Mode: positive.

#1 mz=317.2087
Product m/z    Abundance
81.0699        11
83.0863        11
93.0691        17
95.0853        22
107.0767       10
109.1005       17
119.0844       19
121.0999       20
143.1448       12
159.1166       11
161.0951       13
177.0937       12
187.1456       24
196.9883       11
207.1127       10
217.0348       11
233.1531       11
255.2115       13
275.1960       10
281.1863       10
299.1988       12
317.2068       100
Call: Best ion formula, uncertain: C18H30NaO3+. Eluted at 25.2 min.
Peaks:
- 81.0699 = C6H9+
- 83.0863 = C6H11+
- 93.0691 = C7H9+
- 95.0853 = C7H11+
- 109.1005 = C8H13+
- 119.0844 = C9H11+
- 159.1166 = C12H15+
- 161.0951 = C11H13O+
- 233.1531 = C15H21O2+ loss of C3H9NaO
- 275.1960 = C16H28NaO2+ loss of C2H2O
- 299.1988 = C18H28NaO2+ loss of H2O
- 317.2068 = C18H30NaO3+ (precursor)

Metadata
Source: Homo sapiens
Mass spectrometer: 6545 Q-TOF LC/MS
Study: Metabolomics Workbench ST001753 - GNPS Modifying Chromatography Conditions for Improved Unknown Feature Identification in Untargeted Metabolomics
